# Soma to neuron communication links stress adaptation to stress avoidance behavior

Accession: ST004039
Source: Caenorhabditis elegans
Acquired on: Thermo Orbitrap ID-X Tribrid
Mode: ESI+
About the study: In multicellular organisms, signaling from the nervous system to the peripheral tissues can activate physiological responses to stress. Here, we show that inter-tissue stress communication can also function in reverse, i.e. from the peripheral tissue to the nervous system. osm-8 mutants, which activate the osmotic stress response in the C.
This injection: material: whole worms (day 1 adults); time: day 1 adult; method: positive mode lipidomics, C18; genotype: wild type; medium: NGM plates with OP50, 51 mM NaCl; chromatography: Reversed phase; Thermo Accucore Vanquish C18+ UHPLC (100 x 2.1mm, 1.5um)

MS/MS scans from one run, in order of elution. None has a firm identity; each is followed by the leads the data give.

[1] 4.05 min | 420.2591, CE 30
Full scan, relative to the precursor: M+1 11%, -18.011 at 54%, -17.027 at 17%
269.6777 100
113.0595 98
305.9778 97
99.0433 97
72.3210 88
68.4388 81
Tentative composition C20H38NO8+. Much of the strong signal is not assigned to this ion.

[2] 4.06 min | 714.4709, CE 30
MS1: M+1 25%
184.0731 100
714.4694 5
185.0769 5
Tentative composition C38H69NO9P+. Likely class: Glycerophospholipids. This scan alone may not settle the call.
Peak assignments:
  184.0731: C5H15NO4P+
  714.4694: C38H69NO9P+ (precursor)

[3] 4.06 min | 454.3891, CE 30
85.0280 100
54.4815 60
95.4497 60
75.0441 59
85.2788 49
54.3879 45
Tentative composition C27H52NO4+. This scan alone may not settle the call. The spectrum may be mixed.

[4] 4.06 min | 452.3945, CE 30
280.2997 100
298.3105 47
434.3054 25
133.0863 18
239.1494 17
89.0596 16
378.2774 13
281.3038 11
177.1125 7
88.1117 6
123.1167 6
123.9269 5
Tentative composition C24H54NO6+. The spectrum may be mixed.

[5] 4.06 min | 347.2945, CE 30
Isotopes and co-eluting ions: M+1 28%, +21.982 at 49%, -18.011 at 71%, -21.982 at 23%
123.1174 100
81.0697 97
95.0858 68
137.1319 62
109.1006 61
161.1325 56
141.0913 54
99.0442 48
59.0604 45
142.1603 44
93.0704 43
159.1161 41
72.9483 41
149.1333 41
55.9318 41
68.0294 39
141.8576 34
Tentative composition C23H39O2+.
Peak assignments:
  81.0697: C6H9+
  93.0704: C7H9+
  95.0858: C7H11+
  99.0442: C5H7O2+
  109.1006: C8H13+
  123.1174: C9H15+
  137.1319: C10H17+
  141.0913: C8H13O2+
  159.1161: C12H15+
  161.1325: C12H17+
Candidates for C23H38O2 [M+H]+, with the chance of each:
  CCC1(C(=O)OC)CCC2C3CCC4CCCCC4(C)C3CCC21C (11%)
  CC(=O)OC1CCC2(C)C3CCC4(C)CCCC4C3CCC2C1(C)C (7%)
  CC1(C)OCC2(CC34CCC5C(C)(C)CCCC5(C)C3CCC2C4)O1 (3%)
  something else (79%)

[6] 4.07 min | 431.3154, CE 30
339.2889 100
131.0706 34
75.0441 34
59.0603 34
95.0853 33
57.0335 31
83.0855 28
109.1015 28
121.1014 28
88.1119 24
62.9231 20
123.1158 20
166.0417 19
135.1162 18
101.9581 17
By mass alone: 135.1162 C10H15+, 95.0853 C7H11+, 88.1119 C5H14N+, 83.0855 C6H11+, 75.0441 C3H7O2+, 59.0603 C2H7N2+, 57.0335 C3H5O+. The spectrum may be mixed.

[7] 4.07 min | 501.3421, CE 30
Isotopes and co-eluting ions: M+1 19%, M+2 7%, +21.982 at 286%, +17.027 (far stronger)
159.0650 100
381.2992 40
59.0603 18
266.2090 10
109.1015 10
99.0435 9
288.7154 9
[M+H]+ of C27H48O8; a weak lead is 2,3-diacetyloxypropyl 9-acetyloxyoctadecanoate, CCCCCCCCCC(CCCCCCCC(=O)OCC(COC(C)=O)OC(C)=O)OC(C)=O or something close to it.
Peak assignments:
  99.0435: C5H7O2+
  109.1015: C8H13+
  159.0650: C7H11O4+
  381.2992: C23H41O4+
Candidates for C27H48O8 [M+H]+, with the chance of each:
  2,3-diacetyloxypropyl 12-acetyloxyoctadecanoate, CCCCCCC(CCCCCCCCCCC(=O)OCC(COC(C)=O)OC(C)=O)OC(C)=O (30%)
  CCCCCCCC(CCCCCCCCCC(=O)OCC(COC(C)=O)OC(C)=O)OC(C)=O (11%)
  1,3-diacetyloxypropan-2-yl 10-acetyloxyoctadecanoate, CCCCCCCCC(CCCCCCCCC(=O)OC(COC(C)=O)COC(C)=O)OC(C)=O (8%)
  2,3-diacetyloxypropyl 9-acetyloxyoctadecanoate, CCCCCCCCCC(CCCCCCCC(=O)OCC(COC(C)=O)OC(C)=O)OC(C)=O (6%)
  2,3-diacetyloxypropyl 10-acetyloxyoctadecanoate, CCCCCCCCC(CCCCCCCCC(=O)OCC(COC(C)=O)OC(C)=O)OC(C)=O (4%)
  something else (41%)

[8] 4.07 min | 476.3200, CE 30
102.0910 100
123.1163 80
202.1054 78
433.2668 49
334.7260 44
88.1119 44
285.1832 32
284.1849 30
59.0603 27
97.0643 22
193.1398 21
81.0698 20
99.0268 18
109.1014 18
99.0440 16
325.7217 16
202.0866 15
By mass alone: 123.1163 C9H15+, 109.1014 C8H13+, 102.0910 C5H12NO+, 99.0440 C5H7O2+, 97.0643 C6H9O+, 88.1119 C5H14N+, 81.0698 C6H9+, 59.0603 C2H7N2+. The spectrum may be mixed.
